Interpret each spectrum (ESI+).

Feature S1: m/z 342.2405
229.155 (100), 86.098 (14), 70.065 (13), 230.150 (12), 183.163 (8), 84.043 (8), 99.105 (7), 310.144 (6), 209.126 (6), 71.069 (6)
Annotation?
Assigned ions: 229.155 C11H21N2O3+, 86.098 C5H12N+, 70.065 C4H8N+. Tentatively diprotin A, CCC(C)C(N)C(=O)N1CCCC1C(=O)NC(C(=O)O)C(C)CC or a related isomer (C17H31N3O4, [M+H]+). Estimated probability 0.56. RT = 2.4 min.
Ranked candidates for C17H31N3O4 [M+H]+: diprotin A, CCC(C)C(N)C(=O)N1CCCC1C(=O)NC(C(=O)O)C(C)CC 34% | something else 66%

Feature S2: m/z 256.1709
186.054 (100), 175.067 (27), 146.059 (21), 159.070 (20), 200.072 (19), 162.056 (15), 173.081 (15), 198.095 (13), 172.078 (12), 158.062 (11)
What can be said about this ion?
Composition C17H22NO+; not identified further. Much of the strong signal is not assigned to this ion. RT = 4.1 min

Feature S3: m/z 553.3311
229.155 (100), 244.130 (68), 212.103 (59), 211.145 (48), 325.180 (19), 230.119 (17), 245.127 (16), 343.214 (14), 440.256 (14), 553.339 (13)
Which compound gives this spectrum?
Ion formula probably C26H45N6O7+. A better scan would help confirm this. Estimated probability 0.65. RT = 2.4 min

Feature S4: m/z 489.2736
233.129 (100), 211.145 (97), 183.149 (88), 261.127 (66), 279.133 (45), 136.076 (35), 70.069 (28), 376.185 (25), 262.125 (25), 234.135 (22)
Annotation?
Assigned ions: 261.127 C19H17O+, 233.129 C13H17N2O2+, 211.145 C11H19N2O2+, 183.149 C10H19N2O+. Tentatively CC(C)CC(N)C(=O)N1CCCC1C(=O)NC(Cc1ccc(O)cc1)C(=O)N1CCCC1C(=O)O or a related isomer (C25H36N4O6, [M+H]+). Estimated probability 0.52. RT = 2.4 min.
Ranked candidates for C25H36N4O6 [M+H]+: CC(C)CC(N)C(=O)N1CCCC1C(=O)NC(Cc1ccc(O)cc1)C(=O)N1CCCC1C(=O)O 34% | CCC(C)C(N)C(=O)N1CCCC1C(=O)NC(Cc1ccc(O)cc1)C(=O)N1CCCC1C(=O)O (in silico) 6% | something else 60%

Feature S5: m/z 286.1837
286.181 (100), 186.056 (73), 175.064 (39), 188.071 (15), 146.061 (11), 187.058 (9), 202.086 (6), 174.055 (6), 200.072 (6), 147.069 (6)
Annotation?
Reads as calcium adduct ion (CaC15H29NNa+). Estimated probability 0.79. RT = 5.1 min

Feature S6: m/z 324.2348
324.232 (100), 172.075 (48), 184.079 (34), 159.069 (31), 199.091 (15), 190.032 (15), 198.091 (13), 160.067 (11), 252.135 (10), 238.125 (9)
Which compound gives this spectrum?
Ion formula probably C22H30NO+. A better scan would help confirm this. RT = 5.1 min

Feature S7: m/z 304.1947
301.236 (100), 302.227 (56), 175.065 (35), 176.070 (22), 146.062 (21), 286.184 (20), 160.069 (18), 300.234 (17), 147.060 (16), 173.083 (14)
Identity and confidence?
Ion formula probably C18H26NO3+. A better scan would help confirm this. Much of the strong signal is not assigned to this ion. RT = 5.0 min

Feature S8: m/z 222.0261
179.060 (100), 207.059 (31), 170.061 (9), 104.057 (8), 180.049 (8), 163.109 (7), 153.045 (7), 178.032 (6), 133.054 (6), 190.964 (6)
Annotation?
Reads as calcium adduct ion (CaC9H12NOS+). A better scan would help confirm this. Estimated probability 0.73. RT = 3.3 min

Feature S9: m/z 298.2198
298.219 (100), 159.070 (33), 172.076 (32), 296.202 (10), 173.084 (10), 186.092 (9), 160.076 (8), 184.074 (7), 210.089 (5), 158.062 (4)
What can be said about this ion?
Tentatively CCCCCCCCC=CCc1cc(=O)c2ccccc2[nH]1 or a related isomer (C20H27NO, [M+H]+). Estimated probability 0.50. RT = 4.6 min.
Ranked candidates for C20H27NO [M+H]+: CCCCCCCCC=CCc1cc(=O)c2ccccc2[nH]1 50% | 2-[(E)-dec-1-enyl]-1-methylquinolin-4-one, CCCCCCCCC=Cc1cc(=O)c2ccccc2n1C 6% | 2-octyl-1-prop-1-enylquinolin-4-one, CC=Cn1c(CCCCCCCC)cc(=O)c2ccccc21 4% | something else 40%

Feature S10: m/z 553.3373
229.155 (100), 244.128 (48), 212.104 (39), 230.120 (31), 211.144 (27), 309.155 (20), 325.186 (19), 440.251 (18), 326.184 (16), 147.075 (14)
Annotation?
C26H45N6O7+; most likely C26H44N6O7 as [M+H]+. No structure assigned. A better scan would help confirm this. Estimated probability 0.93. RT = 2.4 min

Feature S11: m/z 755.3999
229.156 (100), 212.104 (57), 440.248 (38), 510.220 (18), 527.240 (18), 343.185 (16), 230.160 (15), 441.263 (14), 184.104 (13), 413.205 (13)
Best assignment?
Ion formula probably C33H55N8O12+. A better scan would help confirm this. Estimated probability 0.67. RT = 2.6 min

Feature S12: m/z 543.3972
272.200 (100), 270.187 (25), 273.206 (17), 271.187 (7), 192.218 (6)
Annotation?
Fragments: 272.200 C18H26NO+, 270.187 C18H24NO+. Ion formula probably C36H51N2O2+. Estimated probability 0.82. RT = 4.6 min

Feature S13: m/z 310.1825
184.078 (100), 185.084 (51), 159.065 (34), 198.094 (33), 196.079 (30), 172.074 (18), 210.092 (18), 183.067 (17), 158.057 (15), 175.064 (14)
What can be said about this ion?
Ion formula probably C20H24NO2+. A better scan would help confirm this. Much of the strong signal is not assigned to this ion. RT = 4.7 min

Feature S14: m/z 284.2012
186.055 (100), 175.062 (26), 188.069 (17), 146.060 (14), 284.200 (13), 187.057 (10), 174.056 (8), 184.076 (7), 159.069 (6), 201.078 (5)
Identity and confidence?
Reads as calcium adduct ion (CaC13H30N3O+). Estimated probability 0.91. RT = 4.9 min

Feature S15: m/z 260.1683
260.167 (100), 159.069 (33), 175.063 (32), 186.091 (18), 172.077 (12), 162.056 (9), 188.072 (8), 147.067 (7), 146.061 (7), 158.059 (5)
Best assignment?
Reads as calcium adduct ion (CaC15H26N+). Estimated probability 0.82. RT = 3.9 min

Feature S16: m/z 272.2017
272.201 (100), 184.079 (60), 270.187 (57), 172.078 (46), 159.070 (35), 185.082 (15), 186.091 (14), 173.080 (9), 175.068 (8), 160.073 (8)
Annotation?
Ion formula probably C18H26NO+. A better scan would help confirm this. RT = 3.8 min

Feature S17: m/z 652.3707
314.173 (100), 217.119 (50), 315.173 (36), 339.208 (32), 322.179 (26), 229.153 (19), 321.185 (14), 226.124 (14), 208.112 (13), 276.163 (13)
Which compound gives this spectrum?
C30H50N7O9+; most likely C30H49N7O9 as [M+H]+. No structure assigned. A better scan would help confirm this. Estimated probability 0.73. RT = 2.4 min

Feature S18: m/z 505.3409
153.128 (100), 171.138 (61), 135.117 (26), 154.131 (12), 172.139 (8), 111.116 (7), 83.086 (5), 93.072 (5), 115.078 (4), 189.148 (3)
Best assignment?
[M+H]+ of C26H48O9; probably Rha-C10-C10, CCCCCCCC(CC(=O)O)OC(=O)CC(CCCCCCC)OC1OC(C)C(O)C(O)C1O or a near isomer. Estimated probability 0.80. RT = 5.2 min.
Ranked candidates for C26H48O9 [M+H]+: Rha-C10-C10, CCCCCCCC(CC(=O)O)OC(=O)CC(CCCCCCC)OC1OC(C)C(O)C(O)C1O 80% | something else 20%

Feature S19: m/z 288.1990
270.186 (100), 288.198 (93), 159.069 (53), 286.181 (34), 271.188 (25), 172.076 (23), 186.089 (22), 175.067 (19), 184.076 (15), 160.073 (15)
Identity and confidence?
Ion formula probably C18H26NO2+. A better scan would help confirm this. Estimated probability 0.80. RT = 3.8 min

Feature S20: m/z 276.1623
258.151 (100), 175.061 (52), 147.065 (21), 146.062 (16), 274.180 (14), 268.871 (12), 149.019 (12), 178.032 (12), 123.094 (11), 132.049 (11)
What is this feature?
C16H22NO3+; most likely C16H21NO3 as [M+H]+. No structure assigned. A better scan would help confirm this. Estimated probability 0.73. RT = 3.4 min.
Ranked candidates for C16H21NO3 [M+H]+: CCCC(O)CCCc1nc2ccccc2c(O)c1O (in silico) 6% | 3-hydroxy-2-(7-hydroxyheptyl)-1H-quinolin-4-one, OCCCCCCCc1nc2ccccc2c(O)c1O (in silico) 5% | something else 89%

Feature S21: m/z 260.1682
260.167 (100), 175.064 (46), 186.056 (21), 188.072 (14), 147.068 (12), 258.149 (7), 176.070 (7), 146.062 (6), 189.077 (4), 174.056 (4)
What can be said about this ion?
Fragments: 188.072 C11H10NO2+, 176.070 C10H10NO2+. C16H22NO2+; most likely C16H21NO2 as [M+H]+. No structure assigned. Estimated probability 0.75. RT = 4.4 min.
Ranked candidates for C16H21NO2 [M+H]+: 2-heptyl-3-hydroxy-4(1H)-Quinolone, CCCCCCCc1nc2ccccc2c(O)c1O 24% | something else 76%

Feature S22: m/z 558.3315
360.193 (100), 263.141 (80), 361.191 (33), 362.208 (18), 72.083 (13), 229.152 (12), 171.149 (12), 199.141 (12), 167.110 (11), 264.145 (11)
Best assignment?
Tentatively CC(C)C(N)C(=O)NC(C(=O)N1CCCC1C(=O)N1CCCC1C(=O)NC(Cc1ccccc1)C(=O)O)C(C)C or a related isomer (C29H43N5O6, [M+H]+). Class: Polypeptides. A better scan would help confirm this. Estimated probability 0.69. RT = 2.8 min.
Ranked candidates for C29H43N5O6 [M+H]+: CC(C)C(N)C(=O)NC(C(=O)N1CCCC1C(=O)N1CCCC1C(=O)NC(Cc1ccccc1)C(=O)O)C(C)C 69% | something else 31%

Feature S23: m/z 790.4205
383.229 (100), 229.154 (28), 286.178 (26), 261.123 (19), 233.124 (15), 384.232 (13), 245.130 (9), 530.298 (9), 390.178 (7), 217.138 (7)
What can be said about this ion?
C41H56N7O9+; most likely C41H55N7O9 as [M+H]+. No structure assigned. A better scan would help confirm this. Estimated probability 0.78. RT = 3.0 min.
Ranked candidates for C41H55N7O9 [M+H]+: CCC(C)C(NC(=O)C1CCCN1C(=O)CNC(=O)C1CCCN1C(=O)C(Cc1ccccc1)NC(=O)C1CCCN1C(=O)C(N)Cc1ccc(O)cc1)C(=O)O 44% | something else 56%

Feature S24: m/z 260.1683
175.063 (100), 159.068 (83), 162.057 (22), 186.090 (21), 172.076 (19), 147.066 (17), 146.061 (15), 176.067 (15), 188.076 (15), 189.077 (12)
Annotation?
Reads as calcium adduct ion (CaC15H26N+). Estimated probability 0.82. RT = 3.5 min

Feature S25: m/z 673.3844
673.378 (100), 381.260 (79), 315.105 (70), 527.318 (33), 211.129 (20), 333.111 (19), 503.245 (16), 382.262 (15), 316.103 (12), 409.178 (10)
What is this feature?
Tentatively Rha-Rha-C10-C10, CCCCCCCC(CC(=O)O)OC(=O)CC(CCCCCCC)OC1OC(C)C(O)C(O)C1OC1OC(C)C(O)C(O)C1O or a related isomer (C32H58O13, [M+Na]+). Estimated probability 0.63. RT = 4.9 min.
Ranked candidates for C32H58O13 [M+Na]+: Rha-Rha-C10-C10, CCCCCCCC(CC(=O)O)OC(=O)CC(CCCCCCC)OC1OC(C)C(O)C(O)C1OC1OC(C)C(O)C(O)C1O 63% | CCCCCCCC(CC(=O)O)OC(=O)CC(CCCCCCC)OC1OC(C)C(O)C(OC2OC(C)C(O)C(O)C2O)C1O 6% | CCCCCCCC(CC(=O)O)OC(=O)CC(CCCCCCC)OC1(OC2OC(C)C(O)C(O)C2O)COC(C)C(O)C1O 5% | CCCCCC(C)C(CC(=O)O)OC(=O)CC(OC1OC(C)C(O)C(O)C1OC1OC(C)C(O)C(O)C1O)C(C)CCCCC 4% | something else 22%

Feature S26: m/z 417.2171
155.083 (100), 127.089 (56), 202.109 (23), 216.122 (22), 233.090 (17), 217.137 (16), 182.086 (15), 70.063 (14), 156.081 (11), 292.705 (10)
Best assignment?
C21H29N4O5+; most likely C21H28N4O5 as [M+H]+. No structure assigned. Class: Polypeptides. A better scan would help confirm this. Estimated probability 0.90. RT = 2.4 min.
Ranked candidates for C21H28N4O5 [M+H]+: NCC(=O)N1CCCC1C(=O)NC(Cc1ccccc1)C(=O)N1CCCC1C(=O)O (in silico) 12% | something else 88%

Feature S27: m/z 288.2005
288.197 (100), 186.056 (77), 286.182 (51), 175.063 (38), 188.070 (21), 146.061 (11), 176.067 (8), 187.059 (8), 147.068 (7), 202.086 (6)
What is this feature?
Reads as calcium adduct ion (CaC17H30N+). Estimated probability 0.56. RT = 4.9 min

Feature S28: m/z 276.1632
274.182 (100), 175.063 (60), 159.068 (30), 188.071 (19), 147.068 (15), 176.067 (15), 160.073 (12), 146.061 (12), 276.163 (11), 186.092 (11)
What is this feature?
Ion formula probably C16H22NO3+. A better scan would help confirm this. Estimated probability 0.50. RT = 4.3 min.
Ranked candidates: 2-heptyl-1,3-dihydroxyquinolin-4-one, CCCCCCCc1c(O)c(=O)c2ccccc2n1O as [M+H]+ 6% | 1-hydroxy-2-(7-hydroxyheptyl)quinolin-1-ium-4-ol, OCCCCCCCc1cc(O)c2ccccc2[n+]1O as [M+H]+ 5% | 3-hydroxy-2-(7-hydroxyheptyl)-1H-quinolin-4-one, OCCCCCCCc1nc2ccccc2c(O)c1O as [M+H]+ (in silico) 5% | something else 84%

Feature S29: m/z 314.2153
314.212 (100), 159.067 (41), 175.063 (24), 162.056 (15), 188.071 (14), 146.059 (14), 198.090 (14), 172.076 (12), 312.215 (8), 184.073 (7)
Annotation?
Assigned ions: 188.071 C11H10NO2+, 162.056 C9H8NO2+, 146.059 C9H8NO+. C20H28NO2+; most likely C20H27NO2 as [M+H]+. No structure assigned. Estimated probability 0.71. RT = 5.1 min

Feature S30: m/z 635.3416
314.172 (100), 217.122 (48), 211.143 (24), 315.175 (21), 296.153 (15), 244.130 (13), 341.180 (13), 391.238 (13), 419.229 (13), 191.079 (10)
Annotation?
Ion formula probably C30H47N6O9+. A better scan would help confirm this. Estimated probability 0.72. RT = 2.4 min

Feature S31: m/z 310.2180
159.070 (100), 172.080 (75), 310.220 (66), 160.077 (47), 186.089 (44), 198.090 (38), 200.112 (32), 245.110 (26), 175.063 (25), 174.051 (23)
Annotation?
Ion formula probably C21H28NO+. A better scan would help confirm this. Much of the strong signal is not assigned to this ion. RT = 5.1 min

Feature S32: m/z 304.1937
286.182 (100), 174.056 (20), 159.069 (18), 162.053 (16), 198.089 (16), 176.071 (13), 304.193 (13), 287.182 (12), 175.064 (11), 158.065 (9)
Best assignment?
Assigned ions: 286.182 C18H24NO2+, 176.071 C10H10NO2+, 174.056 C10H8NO2+, 162.053 C9H8NO2+. Ion formula probably C18H26NO3+. Estimated probability 0.74. RT = 4.0 min

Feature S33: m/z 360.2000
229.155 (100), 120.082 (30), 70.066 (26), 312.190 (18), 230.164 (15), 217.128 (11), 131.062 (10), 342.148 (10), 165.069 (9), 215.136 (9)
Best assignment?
Ion formula probably C16H30N3O4S+. A better scan would help confirm this. Estimated probability 0.62. RT = 2.4 min.
Ranked candidates for C16H29N3O4S [M+H]+: Met-Pro-Ile, CCC(C)C(NC(=O)C1CCCN1C(=O)C(N)CCSC)C(=O)O 21% | Met-Pro-Leu, CSCCC(N)C(=O)N1CCCC1C(=O)NC(CC(C)C)C(=O)O 6% | CSCCC(N)C(=O)N1CCC(C(=O)NC(C(=O)O)C(C)C)CC1 3% | something else 70%

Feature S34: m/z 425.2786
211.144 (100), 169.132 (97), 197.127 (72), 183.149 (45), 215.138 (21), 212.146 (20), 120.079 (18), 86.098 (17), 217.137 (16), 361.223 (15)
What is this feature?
C21H37N4O5+; most likely C21H36N4O5 as [M+H]+. No structure assigned. A better scan would help confirm this. Estimated probability 0.93. RT = 2.5 min.
Ranked candidates for C21H36N4O5 [M+H]+: CC(C)CC(N)C(=O)N1CCCC1C(=O)NC(C(=O)N1CCCC1C(=O)O)C(C)C (in silico) 13% | CCC(C)C(N)C(=O)N1CCCC1C(=O)NC(C(=O)N1CCCC1C(=O)O)C(C)C (in silico) 4% | something else 83%

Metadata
Organism or sample type: Pseudomonas aeruginosa
MS platform: microTOF LC
Extract: ethyl acetate/methanol
Genotype: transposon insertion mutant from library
Strain: PA14
Title: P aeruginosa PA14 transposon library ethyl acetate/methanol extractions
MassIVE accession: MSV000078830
